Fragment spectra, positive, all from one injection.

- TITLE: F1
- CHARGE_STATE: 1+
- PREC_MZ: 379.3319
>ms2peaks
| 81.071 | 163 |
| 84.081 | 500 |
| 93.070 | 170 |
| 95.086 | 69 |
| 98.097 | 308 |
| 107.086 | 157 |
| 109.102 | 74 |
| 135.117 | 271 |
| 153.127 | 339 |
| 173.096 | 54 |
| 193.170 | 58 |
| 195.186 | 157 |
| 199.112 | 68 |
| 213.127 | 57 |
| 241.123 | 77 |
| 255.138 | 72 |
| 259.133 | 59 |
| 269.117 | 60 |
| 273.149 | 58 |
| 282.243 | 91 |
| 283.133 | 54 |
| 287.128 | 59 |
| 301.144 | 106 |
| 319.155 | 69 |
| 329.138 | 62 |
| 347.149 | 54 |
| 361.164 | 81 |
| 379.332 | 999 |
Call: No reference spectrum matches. Ranked ion formulas (unconfirmed): C23H43N2O2+ (score 0.76, explains 70%). The first would be C23H42N2O2 as [M+H]+. Under C23H43N2O2+: peaks explained: 282.243 C17H32NO2+, 199.112 C14H15O+, 195.186 C12H23N2+, 193.170 C12H21N2+, 173.096 C12H13O+, 153.127 C10H17O+, 135.117 C10H15+, 109.102 C8H13+, 107.086 C8H11+, 98.097 C6H12N+, 95.086 C7H11+, 93.070 C7H9+, 84.081 C5H10N+, 81.071 C6H9+. RT 7.4 min.

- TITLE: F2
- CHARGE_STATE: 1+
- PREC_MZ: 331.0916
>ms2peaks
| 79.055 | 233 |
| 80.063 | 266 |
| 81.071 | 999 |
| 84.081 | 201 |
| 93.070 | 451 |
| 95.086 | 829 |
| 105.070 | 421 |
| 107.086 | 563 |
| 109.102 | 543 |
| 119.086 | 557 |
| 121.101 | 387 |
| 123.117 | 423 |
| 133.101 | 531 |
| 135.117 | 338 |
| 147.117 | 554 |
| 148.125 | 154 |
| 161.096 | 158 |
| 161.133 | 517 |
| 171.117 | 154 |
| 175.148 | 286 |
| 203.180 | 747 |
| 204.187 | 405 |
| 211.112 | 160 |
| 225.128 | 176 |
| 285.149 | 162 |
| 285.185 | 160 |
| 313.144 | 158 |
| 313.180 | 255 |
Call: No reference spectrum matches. No formula scored well. By mass alone: 161.096 C11H13O+, 123.117 C9H15+, 119.086 C9H11+, 109.102 C8H13+, 107.086 C8H11+, 105.070 C8H9+, 95.086 C7H11+, 93.070 C7H9+, 84.081 C5H10N+, 81.071 C6H9+, 79.055 C6H7+. Often a marker: 84.081 (lysine or pipecolate immonium); isomers are possible. RT 7.1 min.

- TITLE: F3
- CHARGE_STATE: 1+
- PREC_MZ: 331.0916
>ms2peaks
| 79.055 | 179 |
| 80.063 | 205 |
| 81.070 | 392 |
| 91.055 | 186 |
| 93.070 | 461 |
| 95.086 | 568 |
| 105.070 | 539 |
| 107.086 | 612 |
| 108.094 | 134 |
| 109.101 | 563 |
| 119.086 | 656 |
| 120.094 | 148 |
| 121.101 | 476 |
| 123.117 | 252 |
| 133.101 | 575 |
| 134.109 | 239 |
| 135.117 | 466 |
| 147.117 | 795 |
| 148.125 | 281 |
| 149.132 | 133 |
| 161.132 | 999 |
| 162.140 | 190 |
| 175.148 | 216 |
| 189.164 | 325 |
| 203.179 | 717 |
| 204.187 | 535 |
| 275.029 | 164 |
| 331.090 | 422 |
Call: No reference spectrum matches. No formula scored well. Neutral losses: C4H8 to 275.029. By mass alone: 123.117 C9H15+, 119.086 C9H11+, 109.101 C8H13+, 107.086 C8H11+, 105.070 C8H9+, 95.086 C7H11+, 93.070 C7H9+, 91.055 C7H7+, 81.070 C6H9+, 79.055 C6H7+. Often a marker: 91.055 (benzyl or tropylium); isomers are possible. RT 7.8 min.

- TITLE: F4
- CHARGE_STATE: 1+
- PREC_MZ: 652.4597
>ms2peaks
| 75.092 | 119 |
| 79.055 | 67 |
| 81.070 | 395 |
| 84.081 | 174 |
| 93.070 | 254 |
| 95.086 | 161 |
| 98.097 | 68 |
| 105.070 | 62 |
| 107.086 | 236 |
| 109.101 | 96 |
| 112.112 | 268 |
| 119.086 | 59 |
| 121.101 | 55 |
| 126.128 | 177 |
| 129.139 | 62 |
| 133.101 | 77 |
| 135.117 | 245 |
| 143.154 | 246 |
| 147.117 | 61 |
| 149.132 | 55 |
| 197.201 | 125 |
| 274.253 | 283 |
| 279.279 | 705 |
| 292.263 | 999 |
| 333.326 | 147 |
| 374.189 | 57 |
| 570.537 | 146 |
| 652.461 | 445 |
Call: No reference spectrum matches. No formula scored well. By mass alone: 143.154 C8H19N2+, 135.117 C10H15+, 129.139 C7H17N2+, 126.128 C8H16N+, 119.086 C9H11+, 112.112 C7H14N+, 109.101 C8H13+, 107.086 C8H11+, 105.070 C8H9+, 98.097 C6H12N+, 95.086 C7H11+, 93.070 C7H9+, 84.081 C5H10N+, 81.070 C6H9+, 79.055 C6H7+, 75.092 C3H11N2+. Often a marker: 84.081 (lysine or pipecolate immonium); isomers are possible. RT 7.8 min.

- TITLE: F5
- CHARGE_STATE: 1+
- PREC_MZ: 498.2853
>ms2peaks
| 81.070 | 175 | (C6H9+)
| 93.070 | 127 | (C7H9+)
| 95.086 | 84 | (C7H11+)
| 105.070 | 80 | (C8H9+)
| 107.086 | 115 | (C8H11+)
| 109.065 | 67 | (C7H9O+)
| 119.086 | 79 | (C9H11+)
| 121.102 | 62 |
| 133.101 | 58 |
| 135.081 | 60 | (C9H11O+)
| 135.117 | 62 | (C10H15+)
| 145.101 | 56 | (C11H13+)
| 149.096 | 70 | (C10H13O+)
| 255.137 | 55 |
| 283.134 | 59 | (C18H19O3+)
| 297.149 | 56 | (C19H21O3+)
| 329.139 | 63 | (C19H21O5+)
| 343.155 | 61 | (C20H23O5+)
| 353.139 | 68 | (C21H21O5+)
| 371.149 | 76 | (C21H23O6+)
| 385.162 | 75 |
| 389.159 | 66 |
| 403.176 | 78 |
| 431.166 | 107 |
| 438.263 | 90 |
| 449.182 | 128 |
| 463.193 | 60 |
| 498.285 | 999 | (C29H40NO6+ (precursor))
Call: Best ion formula, uncertain: C29H40NO6+. RT 7.6 min.

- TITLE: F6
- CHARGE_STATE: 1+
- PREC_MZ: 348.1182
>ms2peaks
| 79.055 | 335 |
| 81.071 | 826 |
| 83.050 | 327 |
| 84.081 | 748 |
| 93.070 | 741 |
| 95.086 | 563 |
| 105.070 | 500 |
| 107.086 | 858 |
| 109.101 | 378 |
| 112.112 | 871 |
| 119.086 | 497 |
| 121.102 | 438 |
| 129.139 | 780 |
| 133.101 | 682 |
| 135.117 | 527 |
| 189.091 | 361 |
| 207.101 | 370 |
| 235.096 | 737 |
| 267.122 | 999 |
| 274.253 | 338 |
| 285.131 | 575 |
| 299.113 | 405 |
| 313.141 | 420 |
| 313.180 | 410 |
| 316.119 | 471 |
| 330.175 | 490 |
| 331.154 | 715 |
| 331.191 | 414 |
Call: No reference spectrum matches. No formula scored well. By mass alone: 135.117 C10H15+, 129.139 C7H17N2+, 119.086 C9H11+, 112.112 C7H14N+, 109.101 C8H13+, 107.086 C8H11+, 105.070 C8H9+, 95.086 C7H11+, 93.070 C7H9+, 84.081 C5H10N+, 83.050 C5H7O+, 81.071 C6H9+, 79.055 C6H7+. Often a marker: 84.081 (lysine or pipecolate immonium); isomers are possible. RT 7.4 min.

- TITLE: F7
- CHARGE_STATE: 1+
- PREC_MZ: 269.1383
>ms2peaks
| 81.070 | 125 | (C6H9+)
| 93.070 | 118 | (C7H9+)
| 95.086 | 69 | (C7H11+)
| 107.086 | 142 | (C8H11+)
| 117.070 | 67 | (C9H9+)
| 121.101 | 114 |
| 125.096 | 80 | (C8H13O+)
| 131.086 | 122 | (C10H11+)
| 135.081 | 242 | (C9H11O+)
| 145.101 | 54 | (C11H13+)
| 149.096 | 468 | (C10H13O+)
| 151.075 | 104 | (C9H11O2+)
| 153.091 | 216 | (C9H13O2+)
| 159.081 | 277 | (C11H11O+)
| 161.060 | 80 |
| 167.107 | 219 | (C10H15O2+)
| 173.133 | 111 | (C13H17+ (CH4O5 lost))
| 177.091 | 999 | (C11H13O2+ (C3H8O3 lost))
| 179.070 | 72 | (C10H11O3+ (C4H10O2 lost))
| 191.107 | 89 | (C12H15O2+ (C2H6O3 lost))
| 195.102 | 415 | (C11H15O3+ (C3H6O2 lost))
| 209.117 | 75 |
| 219.103 | 86 | (C13H15O3+ (CH6O2 lost))
| 219.138 | 206 |
| 237.112 | 135 | (C13H17O4+ (CH4O lost))
| 251.164 | 79 |
| 255.123 | 405 | (C13H19O5+ (CH2 lost))
| 269.137 | 144 | (C14H21O5+ (precursor))
Call: Ion C14H21O5+, likely [M+H]+ of C14H20O5; structure open. RT 7.3 min.

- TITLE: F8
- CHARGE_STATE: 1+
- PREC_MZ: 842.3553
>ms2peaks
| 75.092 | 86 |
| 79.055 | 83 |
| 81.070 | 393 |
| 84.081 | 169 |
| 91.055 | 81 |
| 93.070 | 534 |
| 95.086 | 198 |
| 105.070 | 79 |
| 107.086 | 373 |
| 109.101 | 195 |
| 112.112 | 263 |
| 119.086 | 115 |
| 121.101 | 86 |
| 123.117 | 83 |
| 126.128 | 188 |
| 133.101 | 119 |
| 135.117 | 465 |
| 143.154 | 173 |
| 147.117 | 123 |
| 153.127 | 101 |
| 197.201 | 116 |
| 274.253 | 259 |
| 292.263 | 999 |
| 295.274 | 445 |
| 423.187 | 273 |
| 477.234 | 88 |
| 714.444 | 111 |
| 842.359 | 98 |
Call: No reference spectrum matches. No formula scored well. By mass alone: 143.154 C8H19N2+, 135.117 C10H15+, 126.128 C8H16N+, 123.117 C9H15+, 119.086 C9H11+, 112.112 C7H14N+, 109.101 C8H13+, 107.086 C8H11+, 105.070 C8H9+, 95.086 C7H11+, 93.070 C7H9+, 91.055 C7H7+, 84.081 C5H10N+, 81.070 C6H9+, 79.055 C6H7+, 75.092 C3H11N2+. Often a marker: 84.081 (lysine or pipecolate immonium); isomers are possible. RT 7.4 min.

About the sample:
Source given for the study: environmental samples
Instrument: Q Exactive
Preparation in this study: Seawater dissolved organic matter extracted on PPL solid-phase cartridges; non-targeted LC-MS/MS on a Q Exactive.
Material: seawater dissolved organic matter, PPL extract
Extract: PPL solid-phase extraction
Setting: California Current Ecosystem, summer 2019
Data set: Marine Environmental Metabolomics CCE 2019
